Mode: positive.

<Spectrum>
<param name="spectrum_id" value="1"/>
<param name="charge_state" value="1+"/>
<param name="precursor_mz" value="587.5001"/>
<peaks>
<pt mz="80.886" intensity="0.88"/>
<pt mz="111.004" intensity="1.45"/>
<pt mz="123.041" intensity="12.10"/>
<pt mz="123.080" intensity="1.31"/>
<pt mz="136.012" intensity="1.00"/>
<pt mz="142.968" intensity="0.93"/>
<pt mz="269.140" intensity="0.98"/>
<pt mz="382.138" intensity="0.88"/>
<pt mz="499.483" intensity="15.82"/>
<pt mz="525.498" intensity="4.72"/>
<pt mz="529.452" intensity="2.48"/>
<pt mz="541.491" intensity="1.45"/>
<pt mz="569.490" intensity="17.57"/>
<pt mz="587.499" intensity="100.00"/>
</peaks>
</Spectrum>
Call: Ion C36H68NaO4+, likely [M+Na]+ of C36H68O4; structure open. Confidence 0.72. Eluted at 737 s.
Peaks:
- 587.499 C36H68NaO4+ precursor
- 569.490 C36H66NaO3+ (loss of H2O)
- 525.498 C35H66NaO+ (loss of CH2O3)
- 499.483 C33H64NaO+ (loss of C3H4O3)
- 123.080 C8H11O+
- 111.004 C3H4NaO3+

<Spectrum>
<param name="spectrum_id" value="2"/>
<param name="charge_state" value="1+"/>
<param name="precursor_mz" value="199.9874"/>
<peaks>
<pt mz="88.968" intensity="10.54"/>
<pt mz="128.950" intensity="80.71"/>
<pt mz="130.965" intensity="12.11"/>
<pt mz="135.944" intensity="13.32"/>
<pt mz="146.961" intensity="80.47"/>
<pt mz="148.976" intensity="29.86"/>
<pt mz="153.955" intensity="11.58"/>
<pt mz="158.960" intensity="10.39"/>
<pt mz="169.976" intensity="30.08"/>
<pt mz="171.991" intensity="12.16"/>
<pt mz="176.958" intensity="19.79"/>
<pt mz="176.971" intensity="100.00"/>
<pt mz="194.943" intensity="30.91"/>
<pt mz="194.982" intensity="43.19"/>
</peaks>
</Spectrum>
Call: Likely inorganic or metal-containing ion. Confidence 0.80. Eluted at 845 s.

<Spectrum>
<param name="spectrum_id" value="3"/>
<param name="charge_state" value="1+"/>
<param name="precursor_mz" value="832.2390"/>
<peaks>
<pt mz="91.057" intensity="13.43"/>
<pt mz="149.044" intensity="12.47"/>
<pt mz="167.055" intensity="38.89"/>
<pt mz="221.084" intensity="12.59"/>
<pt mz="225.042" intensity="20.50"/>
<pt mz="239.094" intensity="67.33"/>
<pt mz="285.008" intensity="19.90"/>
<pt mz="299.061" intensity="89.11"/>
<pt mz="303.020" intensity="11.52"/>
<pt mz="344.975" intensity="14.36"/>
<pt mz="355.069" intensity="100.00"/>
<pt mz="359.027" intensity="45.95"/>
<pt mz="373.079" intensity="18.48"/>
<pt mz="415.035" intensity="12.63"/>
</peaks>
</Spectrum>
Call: Likely siloxane background ion. Confidence 0.95. Eluted at 812 s.

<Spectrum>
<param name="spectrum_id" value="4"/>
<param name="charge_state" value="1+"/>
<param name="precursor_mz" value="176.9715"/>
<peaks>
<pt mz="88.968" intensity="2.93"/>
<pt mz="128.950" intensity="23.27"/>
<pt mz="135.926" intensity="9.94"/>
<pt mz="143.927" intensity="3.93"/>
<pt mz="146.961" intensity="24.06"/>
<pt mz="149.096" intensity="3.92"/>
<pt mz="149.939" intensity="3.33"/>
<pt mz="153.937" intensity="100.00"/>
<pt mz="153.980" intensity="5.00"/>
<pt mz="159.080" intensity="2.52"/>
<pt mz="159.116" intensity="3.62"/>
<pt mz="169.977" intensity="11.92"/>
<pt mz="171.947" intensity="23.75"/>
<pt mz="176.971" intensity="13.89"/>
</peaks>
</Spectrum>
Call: Likely inorganic or metal-containing ion. Confidence 0.80. Eluted at 843 s.

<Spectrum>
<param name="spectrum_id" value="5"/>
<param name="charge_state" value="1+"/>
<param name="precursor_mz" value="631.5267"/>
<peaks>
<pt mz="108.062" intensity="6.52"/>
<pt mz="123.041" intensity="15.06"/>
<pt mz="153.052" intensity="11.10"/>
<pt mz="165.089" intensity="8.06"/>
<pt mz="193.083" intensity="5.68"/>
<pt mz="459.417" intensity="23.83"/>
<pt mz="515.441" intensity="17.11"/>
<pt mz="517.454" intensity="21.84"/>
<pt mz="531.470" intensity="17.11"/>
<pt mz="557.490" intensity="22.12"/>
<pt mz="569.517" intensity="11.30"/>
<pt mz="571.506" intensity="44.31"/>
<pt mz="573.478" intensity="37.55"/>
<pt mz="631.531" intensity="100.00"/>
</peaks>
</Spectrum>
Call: Mass differences fit C2H4O2 to 571.506. Eluted at 725 s.

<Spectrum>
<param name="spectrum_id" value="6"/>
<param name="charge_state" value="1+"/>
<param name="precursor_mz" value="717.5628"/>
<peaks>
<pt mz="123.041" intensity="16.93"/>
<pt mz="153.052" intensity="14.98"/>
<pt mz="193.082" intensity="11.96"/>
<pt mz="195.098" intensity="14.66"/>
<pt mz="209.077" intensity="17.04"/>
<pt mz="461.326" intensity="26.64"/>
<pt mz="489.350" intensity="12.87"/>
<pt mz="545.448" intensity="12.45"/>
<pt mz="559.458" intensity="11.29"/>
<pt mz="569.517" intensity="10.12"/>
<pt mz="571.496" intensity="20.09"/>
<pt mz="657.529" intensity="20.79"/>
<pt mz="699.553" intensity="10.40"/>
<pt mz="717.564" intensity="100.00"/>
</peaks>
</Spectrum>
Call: Mass differences fit H2O to 699.553. Eluted at 727 s.

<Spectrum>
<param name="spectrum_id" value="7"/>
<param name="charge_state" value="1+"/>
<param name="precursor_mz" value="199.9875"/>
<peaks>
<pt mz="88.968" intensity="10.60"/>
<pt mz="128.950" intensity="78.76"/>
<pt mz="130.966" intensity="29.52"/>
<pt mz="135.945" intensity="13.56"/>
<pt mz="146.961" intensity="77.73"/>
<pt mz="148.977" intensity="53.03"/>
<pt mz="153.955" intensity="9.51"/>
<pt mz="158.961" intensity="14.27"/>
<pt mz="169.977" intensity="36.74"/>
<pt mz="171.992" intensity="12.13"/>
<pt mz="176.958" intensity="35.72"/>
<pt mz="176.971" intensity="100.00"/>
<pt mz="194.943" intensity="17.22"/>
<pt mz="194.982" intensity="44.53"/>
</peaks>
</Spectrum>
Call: Likely inorganic or metal-containing ion. Confidence 0.80. Eluted at 842 s.

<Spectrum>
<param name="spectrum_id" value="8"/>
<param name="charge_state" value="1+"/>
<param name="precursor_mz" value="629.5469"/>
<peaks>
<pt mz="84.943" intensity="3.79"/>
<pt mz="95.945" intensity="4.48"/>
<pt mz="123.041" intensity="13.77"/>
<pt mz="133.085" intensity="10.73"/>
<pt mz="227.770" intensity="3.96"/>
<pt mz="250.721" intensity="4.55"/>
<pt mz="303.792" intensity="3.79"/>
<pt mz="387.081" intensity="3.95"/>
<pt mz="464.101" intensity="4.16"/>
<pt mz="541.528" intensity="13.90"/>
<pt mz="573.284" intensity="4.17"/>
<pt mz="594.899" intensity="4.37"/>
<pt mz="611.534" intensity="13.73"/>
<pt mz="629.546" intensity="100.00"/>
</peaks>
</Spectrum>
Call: Mass differences fit H2O to 611.534. Fragments with one fitting formula: 133.085 C6H13O3+. Eluted at 804 s.

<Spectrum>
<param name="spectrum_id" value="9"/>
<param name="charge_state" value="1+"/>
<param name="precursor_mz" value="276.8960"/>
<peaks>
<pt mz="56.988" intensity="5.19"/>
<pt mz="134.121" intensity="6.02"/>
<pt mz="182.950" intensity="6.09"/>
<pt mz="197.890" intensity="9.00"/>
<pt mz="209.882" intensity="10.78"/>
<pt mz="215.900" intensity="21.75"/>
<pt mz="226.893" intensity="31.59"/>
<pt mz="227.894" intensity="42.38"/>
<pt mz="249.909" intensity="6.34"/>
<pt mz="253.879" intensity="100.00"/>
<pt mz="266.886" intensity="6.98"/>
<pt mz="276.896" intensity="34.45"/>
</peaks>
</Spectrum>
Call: Likely inorganic or metal-containing ion. Confidence 0.80. Eluted at 846 s.

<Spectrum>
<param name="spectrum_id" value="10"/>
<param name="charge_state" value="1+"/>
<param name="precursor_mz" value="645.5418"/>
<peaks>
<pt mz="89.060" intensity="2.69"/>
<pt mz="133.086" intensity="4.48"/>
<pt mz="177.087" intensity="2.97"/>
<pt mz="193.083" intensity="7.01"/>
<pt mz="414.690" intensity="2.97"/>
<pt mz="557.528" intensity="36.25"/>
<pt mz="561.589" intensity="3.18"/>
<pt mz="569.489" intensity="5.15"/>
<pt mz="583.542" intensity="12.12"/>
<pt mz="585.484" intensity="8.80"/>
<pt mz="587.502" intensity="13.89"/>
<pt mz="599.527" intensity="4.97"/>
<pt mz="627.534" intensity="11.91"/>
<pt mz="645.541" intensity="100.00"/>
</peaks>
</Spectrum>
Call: Ion formula probably C39H74NaO5+. Confidence 0.83. Eluted at 732 s.
Peaks:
- 645.541 C39H74NaO5+ precursor
- 585.484 C36H66NaO4+ (loss of C3H8O)
- 583.542 C38H72NaO2+ (loss of CH2O3)
- 557.528 C38H69O2+ (loss of CH5NaO3)
- 193.083 C9H14NaO3+

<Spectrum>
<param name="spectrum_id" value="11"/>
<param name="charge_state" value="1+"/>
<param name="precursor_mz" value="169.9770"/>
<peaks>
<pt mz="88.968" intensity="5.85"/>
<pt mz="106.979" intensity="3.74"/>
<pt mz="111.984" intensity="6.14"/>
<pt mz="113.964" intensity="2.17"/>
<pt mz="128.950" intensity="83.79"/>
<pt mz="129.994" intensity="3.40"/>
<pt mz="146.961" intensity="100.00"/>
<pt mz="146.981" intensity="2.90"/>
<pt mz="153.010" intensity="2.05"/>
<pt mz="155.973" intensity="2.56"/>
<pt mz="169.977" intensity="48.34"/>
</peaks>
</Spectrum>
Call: Likely inorganic or metal-containing ion. Confidence 0.80. Eluted at 842 s.

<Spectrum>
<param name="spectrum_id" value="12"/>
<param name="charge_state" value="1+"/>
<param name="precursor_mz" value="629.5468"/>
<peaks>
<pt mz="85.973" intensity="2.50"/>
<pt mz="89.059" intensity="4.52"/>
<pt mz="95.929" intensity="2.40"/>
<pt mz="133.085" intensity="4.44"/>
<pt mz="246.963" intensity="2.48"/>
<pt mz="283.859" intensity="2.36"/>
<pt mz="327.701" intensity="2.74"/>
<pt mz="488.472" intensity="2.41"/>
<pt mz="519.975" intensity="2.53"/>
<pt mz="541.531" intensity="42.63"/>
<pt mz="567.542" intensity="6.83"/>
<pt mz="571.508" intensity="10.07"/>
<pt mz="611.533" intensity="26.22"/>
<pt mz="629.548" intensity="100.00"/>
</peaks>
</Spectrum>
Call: Ion formula probably C39H74NaO4+. Confidence 0.68. Eluted at 780 s.
Peaks:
- 629.548 C39H74NaO4+ precursor
- 611.533 C39H72NaO3+ (loss of H2O)

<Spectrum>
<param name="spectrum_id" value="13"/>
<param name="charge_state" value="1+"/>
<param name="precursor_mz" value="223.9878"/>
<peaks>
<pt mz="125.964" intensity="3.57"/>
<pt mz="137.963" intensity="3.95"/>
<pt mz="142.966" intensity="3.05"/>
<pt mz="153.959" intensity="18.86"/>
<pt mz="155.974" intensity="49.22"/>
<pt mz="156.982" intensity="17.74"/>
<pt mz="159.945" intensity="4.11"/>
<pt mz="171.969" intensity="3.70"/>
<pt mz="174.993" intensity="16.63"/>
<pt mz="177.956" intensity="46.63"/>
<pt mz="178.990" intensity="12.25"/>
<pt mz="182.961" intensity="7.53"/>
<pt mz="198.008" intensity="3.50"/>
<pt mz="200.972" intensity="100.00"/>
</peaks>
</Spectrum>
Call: Likely inorganic or metal-containing ion. Confidence 0.80. Eluted at 845 s.

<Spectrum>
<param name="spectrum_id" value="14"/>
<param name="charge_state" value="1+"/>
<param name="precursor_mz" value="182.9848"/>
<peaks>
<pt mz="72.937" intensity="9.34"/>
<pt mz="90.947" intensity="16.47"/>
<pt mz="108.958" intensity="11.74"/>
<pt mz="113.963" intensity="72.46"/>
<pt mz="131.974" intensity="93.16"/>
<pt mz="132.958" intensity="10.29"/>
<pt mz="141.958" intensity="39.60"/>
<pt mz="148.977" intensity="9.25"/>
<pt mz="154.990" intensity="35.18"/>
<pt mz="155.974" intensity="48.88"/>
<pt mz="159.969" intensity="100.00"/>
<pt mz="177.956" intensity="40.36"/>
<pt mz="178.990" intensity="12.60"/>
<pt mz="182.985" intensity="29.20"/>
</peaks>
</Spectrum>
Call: Likely inorganic or metal-containing ion. Confidence 0.80. Eluted at 837 s.

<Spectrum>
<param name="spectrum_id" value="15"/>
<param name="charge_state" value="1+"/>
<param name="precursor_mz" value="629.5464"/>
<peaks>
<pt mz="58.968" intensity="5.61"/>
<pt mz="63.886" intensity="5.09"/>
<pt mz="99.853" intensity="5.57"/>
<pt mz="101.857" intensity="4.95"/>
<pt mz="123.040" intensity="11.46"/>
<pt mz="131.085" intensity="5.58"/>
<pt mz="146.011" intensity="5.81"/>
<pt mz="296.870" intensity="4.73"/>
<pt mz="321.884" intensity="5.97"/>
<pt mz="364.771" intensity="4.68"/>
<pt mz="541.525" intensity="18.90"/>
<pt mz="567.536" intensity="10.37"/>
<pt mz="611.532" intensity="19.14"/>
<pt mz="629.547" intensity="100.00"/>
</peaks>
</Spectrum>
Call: Likely inorganic or metal-containing ion. Confidence 0.65. Eluted at 814 s.

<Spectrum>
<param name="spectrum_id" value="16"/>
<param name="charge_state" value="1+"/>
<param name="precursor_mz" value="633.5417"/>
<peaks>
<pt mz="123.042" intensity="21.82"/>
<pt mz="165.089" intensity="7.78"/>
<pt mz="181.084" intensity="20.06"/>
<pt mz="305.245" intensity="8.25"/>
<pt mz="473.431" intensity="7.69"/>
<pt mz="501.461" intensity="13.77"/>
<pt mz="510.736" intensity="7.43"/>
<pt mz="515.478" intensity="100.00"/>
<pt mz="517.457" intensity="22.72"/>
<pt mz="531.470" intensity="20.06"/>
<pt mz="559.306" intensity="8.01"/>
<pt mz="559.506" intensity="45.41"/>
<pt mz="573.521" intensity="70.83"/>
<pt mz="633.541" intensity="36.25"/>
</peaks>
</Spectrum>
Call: Mass differences fit C2H4O2 to 573.521. Tentative formulas, best first: C38H74NaO5+ (score 0.11, explains 55%). Eluted at 750 s.

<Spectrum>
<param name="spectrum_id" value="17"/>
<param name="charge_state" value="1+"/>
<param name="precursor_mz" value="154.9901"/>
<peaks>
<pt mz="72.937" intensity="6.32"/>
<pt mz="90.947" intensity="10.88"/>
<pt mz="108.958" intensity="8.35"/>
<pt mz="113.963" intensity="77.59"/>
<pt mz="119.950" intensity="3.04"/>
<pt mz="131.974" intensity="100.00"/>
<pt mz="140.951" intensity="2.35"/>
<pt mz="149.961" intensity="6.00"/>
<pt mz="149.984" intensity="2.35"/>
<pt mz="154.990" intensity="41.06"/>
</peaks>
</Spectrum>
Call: Likely inorganic or metal-containing ion. Confidence 0.80. Eluted at 838 s.

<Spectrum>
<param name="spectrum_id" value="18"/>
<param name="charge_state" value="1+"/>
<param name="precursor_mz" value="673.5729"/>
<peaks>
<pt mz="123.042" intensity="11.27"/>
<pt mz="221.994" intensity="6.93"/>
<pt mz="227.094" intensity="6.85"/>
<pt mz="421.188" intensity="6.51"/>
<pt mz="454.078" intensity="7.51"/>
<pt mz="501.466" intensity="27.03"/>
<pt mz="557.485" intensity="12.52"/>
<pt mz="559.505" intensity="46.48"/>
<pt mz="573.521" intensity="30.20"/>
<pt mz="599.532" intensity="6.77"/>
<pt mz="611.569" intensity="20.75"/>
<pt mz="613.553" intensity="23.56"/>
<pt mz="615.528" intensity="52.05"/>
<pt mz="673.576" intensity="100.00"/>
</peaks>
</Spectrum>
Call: Likely inorganic or metal-containing ion. Confidence 0.65. Eluted at 774 s.

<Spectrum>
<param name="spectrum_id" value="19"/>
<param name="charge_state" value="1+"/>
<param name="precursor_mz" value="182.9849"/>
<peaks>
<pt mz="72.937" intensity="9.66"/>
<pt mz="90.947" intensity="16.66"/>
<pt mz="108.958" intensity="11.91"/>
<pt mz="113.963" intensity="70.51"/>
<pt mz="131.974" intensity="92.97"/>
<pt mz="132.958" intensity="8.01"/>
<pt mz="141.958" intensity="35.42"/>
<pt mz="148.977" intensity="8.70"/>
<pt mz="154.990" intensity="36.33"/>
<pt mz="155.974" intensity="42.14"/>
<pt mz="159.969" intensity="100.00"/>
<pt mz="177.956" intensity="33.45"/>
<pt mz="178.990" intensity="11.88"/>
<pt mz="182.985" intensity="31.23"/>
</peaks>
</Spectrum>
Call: Likely inorganic or metal-containing ion. Confidence 0.80. Eluted at 839 s.

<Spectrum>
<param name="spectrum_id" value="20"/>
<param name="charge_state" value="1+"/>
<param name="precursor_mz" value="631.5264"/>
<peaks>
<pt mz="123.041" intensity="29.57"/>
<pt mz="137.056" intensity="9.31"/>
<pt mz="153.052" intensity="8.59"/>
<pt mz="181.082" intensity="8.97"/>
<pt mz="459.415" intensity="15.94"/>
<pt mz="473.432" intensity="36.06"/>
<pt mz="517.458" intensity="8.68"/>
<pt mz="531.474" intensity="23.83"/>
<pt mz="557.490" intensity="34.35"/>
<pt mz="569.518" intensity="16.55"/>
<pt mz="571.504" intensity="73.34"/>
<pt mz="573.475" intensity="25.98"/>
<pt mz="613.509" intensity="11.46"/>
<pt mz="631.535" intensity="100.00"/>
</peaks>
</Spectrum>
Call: Mass differences fit C2H4O2 to 571.504. Tentative formulas, best first: C38H72NaO5+ (score 0.08, explains 71%). Eluted at 728 s.

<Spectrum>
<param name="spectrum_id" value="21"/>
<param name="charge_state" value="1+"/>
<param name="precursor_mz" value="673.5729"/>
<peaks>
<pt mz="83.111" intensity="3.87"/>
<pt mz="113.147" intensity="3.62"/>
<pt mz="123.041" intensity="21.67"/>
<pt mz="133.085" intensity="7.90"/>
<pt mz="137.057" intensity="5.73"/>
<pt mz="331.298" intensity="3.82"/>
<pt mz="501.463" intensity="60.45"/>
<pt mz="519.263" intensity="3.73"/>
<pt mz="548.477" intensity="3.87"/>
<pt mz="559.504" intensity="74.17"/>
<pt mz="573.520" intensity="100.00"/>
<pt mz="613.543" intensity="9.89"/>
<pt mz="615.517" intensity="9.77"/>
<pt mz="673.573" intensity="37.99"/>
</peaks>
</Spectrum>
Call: Ion formula probably C41H78NaO5+. Eluted at 763 s.
Peaks:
- 673.573 C41H78NaO5+ precursor
- 137.057 C6H10NaO2+

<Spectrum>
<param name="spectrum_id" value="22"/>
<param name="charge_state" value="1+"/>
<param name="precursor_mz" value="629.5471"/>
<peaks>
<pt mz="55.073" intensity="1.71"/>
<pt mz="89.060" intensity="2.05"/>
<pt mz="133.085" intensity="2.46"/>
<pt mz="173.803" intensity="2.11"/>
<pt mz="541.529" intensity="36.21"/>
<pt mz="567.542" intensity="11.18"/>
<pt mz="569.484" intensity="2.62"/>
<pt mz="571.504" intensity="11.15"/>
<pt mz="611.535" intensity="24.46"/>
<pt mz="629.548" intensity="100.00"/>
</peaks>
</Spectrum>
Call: Ion formula probably C39H74NaO4+. Confidence 0.68. Eluted at 778 s.
Peaks:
- 629.548 C39H74NaO4+ precursor
- 611.535 C39H72NaO3+ (loss of H2O)
- 571.504 C36H68NaO3+ (loss of C3H6O)
- 541.529 C36H70NaO+ (loss of C3H4O3)

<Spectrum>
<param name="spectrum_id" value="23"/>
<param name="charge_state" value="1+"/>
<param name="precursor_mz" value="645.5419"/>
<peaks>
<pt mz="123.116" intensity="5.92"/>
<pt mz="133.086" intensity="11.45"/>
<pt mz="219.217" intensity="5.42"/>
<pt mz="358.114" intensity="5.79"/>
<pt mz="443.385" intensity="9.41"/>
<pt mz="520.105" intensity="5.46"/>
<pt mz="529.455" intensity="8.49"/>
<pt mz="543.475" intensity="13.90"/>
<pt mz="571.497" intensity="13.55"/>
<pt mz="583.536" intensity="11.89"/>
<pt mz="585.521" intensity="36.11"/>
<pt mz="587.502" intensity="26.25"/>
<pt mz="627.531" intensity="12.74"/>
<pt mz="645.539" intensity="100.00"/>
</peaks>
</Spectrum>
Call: Ion formula probably C39H74NaO5+. Eluted at 764 s.
Peaks:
- 645.539 C39H74NaO5+ precursor
- 627.531 C39H72NaO4+ (loss of H2O)
- 585.521 C37H70NaO3+ (loss of C2H4O2)
- 543.475 C36H63O3+
- 529.455 C33H62NaO3+
- 443.385 C28H52NaO2+
- 123.116 C9H15+

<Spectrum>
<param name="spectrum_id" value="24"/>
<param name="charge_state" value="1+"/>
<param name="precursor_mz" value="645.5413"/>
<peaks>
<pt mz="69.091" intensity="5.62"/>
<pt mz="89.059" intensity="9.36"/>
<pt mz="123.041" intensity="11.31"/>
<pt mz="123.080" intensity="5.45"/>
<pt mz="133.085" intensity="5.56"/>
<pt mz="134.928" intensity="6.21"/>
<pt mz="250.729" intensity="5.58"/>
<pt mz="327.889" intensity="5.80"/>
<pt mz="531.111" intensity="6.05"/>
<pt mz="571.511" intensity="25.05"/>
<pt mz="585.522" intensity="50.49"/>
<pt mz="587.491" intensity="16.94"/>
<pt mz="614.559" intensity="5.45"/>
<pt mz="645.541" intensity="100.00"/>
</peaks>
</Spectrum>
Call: Ion formula probably C39H74NaO5+. Eluted at 753 s.
Peaks:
- 645.541 C39H74NaO5+ precursor
- 585.522 C39H69O3+ (loss of H5NaO2)
- 123.080 C8H11O+

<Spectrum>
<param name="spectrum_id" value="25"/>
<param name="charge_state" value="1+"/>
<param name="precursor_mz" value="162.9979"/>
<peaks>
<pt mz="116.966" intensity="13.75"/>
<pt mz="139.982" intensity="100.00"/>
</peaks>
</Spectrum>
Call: Likely inorganic or metal-containing ion. This scan alone may not settle the call. Confidence 0.78. Eluted at 846 s.

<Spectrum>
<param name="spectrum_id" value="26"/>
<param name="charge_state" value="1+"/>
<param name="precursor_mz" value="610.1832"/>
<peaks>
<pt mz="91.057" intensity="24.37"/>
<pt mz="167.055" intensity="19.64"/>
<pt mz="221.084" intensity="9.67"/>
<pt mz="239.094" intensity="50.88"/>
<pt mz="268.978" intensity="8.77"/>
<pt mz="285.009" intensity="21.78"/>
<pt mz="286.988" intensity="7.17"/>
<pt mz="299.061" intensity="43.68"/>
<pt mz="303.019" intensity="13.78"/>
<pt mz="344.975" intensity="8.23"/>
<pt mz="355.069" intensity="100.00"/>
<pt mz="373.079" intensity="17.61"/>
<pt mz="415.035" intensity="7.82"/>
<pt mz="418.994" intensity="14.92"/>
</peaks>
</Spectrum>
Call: Likely siloxane background ion. Confidence 0.95. Eluted at 819 s.

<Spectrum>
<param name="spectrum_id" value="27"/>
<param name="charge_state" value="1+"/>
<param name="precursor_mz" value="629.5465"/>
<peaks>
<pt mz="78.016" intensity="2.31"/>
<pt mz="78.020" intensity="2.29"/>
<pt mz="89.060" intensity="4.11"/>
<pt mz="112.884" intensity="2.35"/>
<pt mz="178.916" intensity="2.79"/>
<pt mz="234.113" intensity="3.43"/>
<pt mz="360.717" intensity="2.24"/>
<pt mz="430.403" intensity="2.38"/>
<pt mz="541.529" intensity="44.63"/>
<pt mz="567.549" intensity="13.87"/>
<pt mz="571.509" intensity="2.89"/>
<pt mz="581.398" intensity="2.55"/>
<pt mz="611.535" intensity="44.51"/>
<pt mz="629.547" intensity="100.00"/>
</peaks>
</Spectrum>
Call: Mass differences fit H2O to 611.535. Fragments with one fitting formula: 89.060 C4H9O2+. Eluted at 792 s.

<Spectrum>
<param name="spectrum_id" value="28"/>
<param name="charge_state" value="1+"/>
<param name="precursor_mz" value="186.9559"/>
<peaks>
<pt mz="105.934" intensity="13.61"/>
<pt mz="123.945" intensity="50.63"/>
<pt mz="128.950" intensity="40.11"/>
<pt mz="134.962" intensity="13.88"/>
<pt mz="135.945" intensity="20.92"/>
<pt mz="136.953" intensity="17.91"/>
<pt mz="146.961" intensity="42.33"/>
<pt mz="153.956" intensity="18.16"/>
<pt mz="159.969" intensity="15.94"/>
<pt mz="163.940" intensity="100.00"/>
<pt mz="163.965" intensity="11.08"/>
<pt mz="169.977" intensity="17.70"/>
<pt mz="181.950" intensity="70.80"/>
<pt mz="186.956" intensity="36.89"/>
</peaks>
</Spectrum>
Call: Likely inorganic or metal-containing ion. Confidence 0.80. Eluted at 839 s.

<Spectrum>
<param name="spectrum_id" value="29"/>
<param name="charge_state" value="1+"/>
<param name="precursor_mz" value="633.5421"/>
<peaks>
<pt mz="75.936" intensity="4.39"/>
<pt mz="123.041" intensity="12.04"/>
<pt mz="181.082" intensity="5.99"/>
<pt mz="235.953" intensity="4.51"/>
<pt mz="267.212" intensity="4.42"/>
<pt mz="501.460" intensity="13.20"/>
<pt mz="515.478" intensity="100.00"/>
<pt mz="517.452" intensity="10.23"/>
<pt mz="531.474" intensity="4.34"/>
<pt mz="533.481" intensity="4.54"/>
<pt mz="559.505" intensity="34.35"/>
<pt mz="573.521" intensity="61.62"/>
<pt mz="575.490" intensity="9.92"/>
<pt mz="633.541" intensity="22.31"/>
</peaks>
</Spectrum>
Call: Mass differences fit C2H4O2 to 573.521. Tentative formulas, best first: C38H74NaO5+ (score 0.08, explains 53%). Eluted at 741 s.

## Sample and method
Acquired on: LTQ Orbitrap Elite
Material: sea spray aerosol on filter
Run type: standard
Study: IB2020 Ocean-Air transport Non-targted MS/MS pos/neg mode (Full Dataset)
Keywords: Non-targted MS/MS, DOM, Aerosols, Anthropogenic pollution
